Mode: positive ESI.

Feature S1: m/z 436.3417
84.0817 : 5%, 100.0770 : 6%, 102.0925 : 14%, 123.1179 : 5%, 133.8370 : 4%, 149.0234 : 100% = C8H5O3+, 150.0279 : 5%, 167.0347 : 11% = C8H7O4+, 202.1097 : 6%, 426.3158 : 5%
Result: C26H46NO4+; most likely C26H42O4 as [M+NH4]+. No structure assigned. Estimated probability 0.81. tR 2.6 min.
Chance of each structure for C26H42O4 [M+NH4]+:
Dinonyl phthalate, CCCCCCCCCOC(=O)c1ccccc1C(=O)OCCCCCCCCC 0.10
dinonan-2-yl benzene-1,3-dicarboxylate, CCCCCCCC(C)OC(=O)c1cccc(C(=O)OC(C)CCCCCCC)c1 0.03
Di(2,6-dimethyl-4-heptyl) phthalate, CC(C)CC(CC(C)C)OC(=O)c1ccccc1C(=O)OC(CC(C)C)CC(C)C 0.03
other 0.84

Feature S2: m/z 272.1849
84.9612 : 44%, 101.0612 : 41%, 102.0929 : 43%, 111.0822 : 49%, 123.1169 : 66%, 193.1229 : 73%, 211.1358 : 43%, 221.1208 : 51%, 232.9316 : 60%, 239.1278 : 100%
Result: No confident formula. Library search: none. tR 2.6 min.

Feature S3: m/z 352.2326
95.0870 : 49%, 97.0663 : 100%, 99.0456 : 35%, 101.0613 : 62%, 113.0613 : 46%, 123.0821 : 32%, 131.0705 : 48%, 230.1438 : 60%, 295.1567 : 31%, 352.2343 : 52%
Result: The ion is C16H34NO7+. A better scan would help confirm this. tR 2.6 min.

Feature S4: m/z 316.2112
81.0704 : 15% = C6H9+, 102.0917 : 100% = C5H12NO+, 123.1185 : 32%, 133.0665 : 12%, 135.0823 : 9%, 140.1073 : 18% = C8H14NO+, 149.0620 : 12%, 150.0649 : 9%, 176.0919 : 25% = C7H14NO4+, 316.2114 : 84% = precursor
Result: Tentative composition C16H30NO5+. Estimated probability 0.65. tR 2.6 min.
Chance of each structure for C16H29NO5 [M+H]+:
COC(=O)CCC(=O)OCCN1C(C)(C)CC(O)CC1(C)C 0.41
C=C(CC(=O)OC)OOCCN1C(C)(C)CC(O)CC1(C)C 0.03
other 0.56

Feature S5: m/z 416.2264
81.0706 : 11% = C6H9+, 84.0813 : 8% = C5H10N+, 123.1170 : 24%, 133.1028 : 4%, 140.1434 : 17% = C9H18N+, 145.0515 : 4%, 159.0651 : 12% = C7H11O4+, 202.1101 : 6%, 216.1229 : 8% = C10H18NO4+, 416.2274 : 100% = precursor
Result: C20H34NO8+; most likely C20H33NO8 as [M+H]+. No structure assigned. A better scan would help confirm this. Estimated probability 0.88. tR 2.6 min.
Chance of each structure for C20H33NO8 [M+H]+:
COC(=O)CCC(=O)OCCN1C(C)(C)CC(OC(=O)CCC(=O)O)CC1(C)C (in silico) 0.15
other 0.85

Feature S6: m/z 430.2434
81.0704 : 7% = C6H9+, 84.0813 : 6% = C5H10N+ tetrahydropyridinium (piperidine type), 99.0444 : 5% = C5H7O2+, 102.0917 : 7% = C5H12NO+, 115.0392 : 11% = C5H7O3+ from *C(=O)CCC(=O)OC, 123.1169 : 24%, 159.0651 : 25% = C7H11O4+ from *CCOC(=O)CCC(=O)OC, 216.1229 : 100% = C10H18NO4+, 217.1262 : 13%, 430.2432 : 32% = precursor
Result: [M+H]+ of C21H35NO8, probably COC(=O)CCC(=O)OCCN1C(C)(C)CC(OC(=O)CCC(=O)OC)CC1(C)C. Estimated probability 0.78. tR 2.6 min.
Chance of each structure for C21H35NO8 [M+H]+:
COC(=O)CCC(=O)OCCN1C(C)(C)CC(OC(=O)CCC(=O)OC)CC1(C)C 0.78
other 0.22

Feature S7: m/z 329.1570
102.0918 : 20%, 123.0417 : 13% = C5H8NaO2+, 123.1171 : 11%, 137.0592 : 18% = C8H9O2+, 183.0629 : 21% = C7H12NaO4+, 197.0785 : 11% = C8H14NaO4+, 209.1204 : 10%, 255.1202 : 40% = C11H20NaO5+, 267.1591 : 25%, 329.1569 : 100% = precursor
Result: C14H26NaO7+; most likely C14H26O7 as [M+Na]+. No structure assigned. A better scan would help confirm this. Estimated probability 0.77. tR 2.7 min.

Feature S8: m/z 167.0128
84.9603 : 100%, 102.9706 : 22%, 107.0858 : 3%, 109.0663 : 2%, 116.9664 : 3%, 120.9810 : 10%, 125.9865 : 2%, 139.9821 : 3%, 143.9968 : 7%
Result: Reads as inorganic or metal-containing ion. Estimated probability 0.80. tR 2.8 min.

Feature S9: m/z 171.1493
83.0861 : 35% = C6H11+, 89.0715 : 67% = C3H9N2O+, 97.1016 : 43% = C7H13+, 107.0859 : 18% = C8H11+, 109.1015 : 20% = C8H13+, 125.0962 : 22% = C8H13O+, 130.9667 : 19%, 148.9770 : 56%, 150.0143 : 24%, 171.1491 : 100% = precursor
Result: C9H19N2O+; most likely C9H18N2O as [M+H]+. No structure assigned. Estimated probability 0.89. tR 2.8 min.
Chance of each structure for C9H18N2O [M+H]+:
1-Cyclohexyl-3-ethylurea, CCNC(=O)NC1CCCCC1 0.12
other 0.88

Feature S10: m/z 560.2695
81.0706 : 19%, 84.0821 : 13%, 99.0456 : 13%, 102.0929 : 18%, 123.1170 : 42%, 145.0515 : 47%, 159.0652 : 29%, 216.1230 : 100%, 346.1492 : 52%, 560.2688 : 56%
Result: By mass alone: 81.0706 C6H9+. No confident formula. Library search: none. tR 2.8 min.

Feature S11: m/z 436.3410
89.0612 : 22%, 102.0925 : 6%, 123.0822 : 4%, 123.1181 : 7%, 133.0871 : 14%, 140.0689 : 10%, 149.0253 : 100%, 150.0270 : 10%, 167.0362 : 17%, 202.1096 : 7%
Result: The ion is C26H46NO4+. A better scan would help confirm this. tR 2.8 min.

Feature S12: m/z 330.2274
102.0916 : 87% = C5H12NO+, 123.1170 : 65%, 137.0600 : 30% = C8H9O2+, 149.0595 : 100% = C9H9O2+, 183.0647 : 23%, 209.1205 : 37%, 249.1524 : 35%, 255.1239 : 33%, 267.1584 : 72%, 330.2281 : 85% = precursor
Result: Tentative composition C17H32NO5+. Estimated probability 0.87. tR 2.8 min.
Chance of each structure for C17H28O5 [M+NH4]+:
Arteether, CCOC1OC2OC3(C)CCC4C(C)CCC(C1C)C24OO3 0.11
other 0.89

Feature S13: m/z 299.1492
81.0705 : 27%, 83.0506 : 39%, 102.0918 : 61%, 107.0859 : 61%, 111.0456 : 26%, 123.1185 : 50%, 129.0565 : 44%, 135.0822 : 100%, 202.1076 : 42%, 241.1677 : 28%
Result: Tentative composition C15H23O6+. A better scan would help confirm this. Some main peaks are unassigned, so the spectrum may be mixed. tR 2.8 min.

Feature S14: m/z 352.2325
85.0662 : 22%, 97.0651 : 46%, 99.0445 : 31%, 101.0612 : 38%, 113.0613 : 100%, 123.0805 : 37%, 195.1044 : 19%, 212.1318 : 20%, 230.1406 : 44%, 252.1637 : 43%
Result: C16H34NO7+; most likely C16H30O7 as [M+NH4]+. No structure assigned. tR 2.8 min.

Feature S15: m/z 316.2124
102.0917 : 100% = C5H12NO+, 107.0508 : 26%, 123.0820 : 15%, 123.1170 : 50%, 133.0667 : 29%, 134.0696 : 16%, 138.0912 : 47% = C8H12NO+, 139.0963 : 16%, 149.0616 : 13%, 316.2114 : 75% = precursor
Result: The ion is C16H30NO5+. A better scan would help confirm this. Estimated probability 0.91. tR 2.8 min.
Chance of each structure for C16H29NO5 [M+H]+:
COC(=O)CCC(=O)OCCN1C(C)(C)CC(O)CC1(C)C 0.12
CC1(C)CC(OC(=O)CCCC(=O)O)CC(C)(C)N1CCO (in silico) 0.05
C=C(CC(=O)OC)OOCCN1C(C)(C)CC(O)CC1(C)C 0.03
other 0.80

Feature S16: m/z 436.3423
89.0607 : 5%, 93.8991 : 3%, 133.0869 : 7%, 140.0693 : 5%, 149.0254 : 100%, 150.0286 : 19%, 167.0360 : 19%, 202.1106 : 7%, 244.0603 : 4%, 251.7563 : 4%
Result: The ion is C26H46NO4+. A better scan would help confirm this. tR 2.9 min.

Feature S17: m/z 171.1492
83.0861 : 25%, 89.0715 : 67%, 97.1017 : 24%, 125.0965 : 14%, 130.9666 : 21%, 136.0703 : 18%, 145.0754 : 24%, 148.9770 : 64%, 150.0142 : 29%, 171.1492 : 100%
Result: C9H19N2O+; most likely C9H18N2O as [M+H]+. No structure assigned. tR 2.9 min.

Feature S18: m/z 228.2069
156.1383 : 95% = C9H18NO+, 157.1418 : 12%, 183.1492 : 100% = C10H19N2O+, 184.1527 : 14%
Result: Tentative composition C12H26N3O+. A better scan would help confirm this. Estimated probability 0.84. tR 2.9 min.

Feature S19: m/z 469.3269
81.0705 : 5% = C6H9+, 84.0813 : 5% = C5H10N+, 102.0917 : 100% = C5H12NO+, 103.0950 : 5%, 123.1170 : 18%, 128.1071 : 5% = C7H14NO+, 168.1383 : 7% = C10H18NO+, 184.1696 : 3%, 286.1646 : 5% = C14H24NO5+, 469.3271 : 72% = precursor
Result: Tentative composition C25H45N2O6+. Estimated probability 0.52. tR 2.9 min.

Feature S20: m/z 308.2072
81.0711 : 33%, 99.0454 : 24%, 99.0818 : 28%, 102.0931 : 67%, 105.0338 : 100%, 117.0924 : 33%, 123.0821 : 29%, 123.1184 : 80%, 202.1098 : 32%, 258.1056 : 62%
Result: Tentative composition C14H30NO6+. A better scan would help confirm this. Some main peaks are unassigned, so the spectrum may be mixed. tR 3.0 min.

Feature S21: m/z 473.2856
81.0705 : 5% = C6H9+, 84.0814 : 5% = C5H10N+, 102.0917 : 100% = C5H12NO+, 103.0950 : 6%, 123.1170 : 14%, 125.0963 : 4%, 128.1071 : 5% = C7H14NO+, 184.1696 : 4% = C11H22NO+, 473.2855 : 36% = precursor
Result: Tentative composition C23H41N2O8+. Estimated probability 0.64. tR 3.0 min.

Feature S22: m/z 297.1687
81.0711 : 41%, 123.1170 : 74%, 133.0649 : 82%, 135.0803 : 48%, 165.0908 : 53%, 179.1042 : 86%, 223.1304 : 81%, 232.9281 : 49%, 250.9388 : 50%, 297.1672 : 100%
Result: No confident formula. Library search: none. tR 3.0 min.

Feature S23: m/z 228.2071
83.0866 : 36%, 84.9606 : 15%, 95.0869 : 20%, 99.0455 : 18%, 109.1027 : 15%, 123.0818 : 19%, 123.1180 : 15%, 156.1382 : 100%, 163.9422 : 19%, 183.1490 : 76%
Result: Tentative composition C12H26N3O+. A better scan would help confirm this. tR 3.0 min.

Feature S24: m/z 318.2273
95.0860 : 34% = C7H11+, 97.0651 : 48% = C6H9O+, 99.0454 : 20%, 99.0808 : 41% = C6H11O+, 101.0610 : 21%, 113.0611 : 22%, 121.1029 : 34%, 123.0808 : 30% = C8H11O+, 125.0977 : 23%, 166.0862 : 100% = C9H12NO2+
Result: C16H32NO5+; most likely C16H31NO5 as [M+H]+. No structure assigned. Class: Carboxylic acids and derivatives. A better scan would help confirm this. Estimated probability 0.91. tR 3.0 min.

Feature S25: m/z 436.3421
89.0602 : 23%, 102.0927 : 5%, 133.0878 : 6%, 140.0693 : 4%, 149.0233 : 100% = C8H5O3+, 150.0285 : 6%, 167.0362 : 16%, 177.1129 : 4%, 202.1098 : 4%, 284.1862 : 4%
Result: C26H46NO4+; most likely C26H42O4 as [M+NH4]+. No structure assigned. Estimated probability 0.80. tR 3.1 min.
Chance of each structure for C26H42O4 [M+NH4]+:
Dinonyl phthalate, CCCCCCCCCOC(=O)c1ccccc1C(=O)OCCCCCCCCC 0.10
dinonan-2-yl benzene-1,3-dicarboxylate, CCCCCCCC(C)OC(=O)c1cccc(C(=O)OC(C)CCCCCCC)c1 0.03
Di(2,6-dimethyl-4-heptyl) phthalate, CC(C)CC(CC(C)C)OC(=O)c1ccccc1C(=O)OC(CC(C)C)CC(C)C 0.03
other 0.84

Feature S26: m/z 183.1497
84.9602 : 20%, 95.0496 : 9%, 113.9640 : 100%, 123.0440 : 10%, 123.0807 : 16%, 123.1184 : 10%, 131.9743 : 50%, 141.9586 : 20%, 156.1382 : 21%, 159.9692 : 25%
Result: Tentative composition C10H19N2O+. A better scan would help confirm this. Some main peaks are unassigned, so the spectrum may be mixed. tR 3.1 min.

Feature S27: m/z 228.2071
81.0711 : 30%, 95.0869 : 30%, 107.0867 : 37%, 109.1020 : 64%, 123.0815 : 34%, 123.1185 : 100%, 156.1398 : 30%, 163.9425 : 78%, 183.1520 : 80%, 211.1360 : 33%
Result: Tentative composition C12H26N3O+. A better scan would help confirm this. tR 3.1 min.

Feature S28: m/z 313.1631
97.0660 : 3%, 105.0350 : 13%, 109.0660 : 4%, 123.0814 : 7% = C8H11O+, 123.1182 : 10%, 133.0664 : 10%, 149.0597 : 100% = C9H9O2+, 202.1095 : 4%, 230.1422 : 4%, 313.1624 : 46% = precursor
Result: Tentative composition C16H25O6+. A better scan would help confirm this. Estimated probability 0.58. tR 3.2 min.

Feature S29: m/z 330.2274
102.0929 : 16%, 115.0393 : 42% = C5H7O3+, 118.0865 : 100% = C5H12NO2+, 123.1186 : 21%, 124.1122 : 89% = C8H14N+, 138.0915 : 26% = C8H12NO+, 149.0597 : 29% = C9H9O2+, 198.1125 : 56% = C10H16NO3+, 216.1232 : 16% = C10H18NO4+, 256.1547 : 28% = C13H22NO4+
Result: Tentative composition C17H32NO5+. A better scan would help confirm this. Estimated probability 0.70. tR 3.2 min.

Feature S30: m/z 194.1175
89.0602 : 12%, 107.0506 : 4%, 109.9594 : 4%, 113.9639 : 8%, 131.9760 : 4%, 133.0876 : 4%, 135.0441 : 51% = C8H7O2+, 135.1186 : 4%, 136.0479 : 5%, 194.1175 : 100% = precursor
Result: The ion is C11H16NO2+. A better scan would help confirm this. Estimated probability 0.98. tR 3.2 min.

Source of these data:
Listed for the study as a whole: Homo sapiens, environmental samples
Instrument: Orbitrap (Q-Exactive)
Study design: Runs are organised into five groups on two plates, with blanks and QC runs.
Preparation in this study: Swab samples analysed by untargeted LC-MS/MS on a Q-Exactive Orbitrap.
Material: swab
Accession: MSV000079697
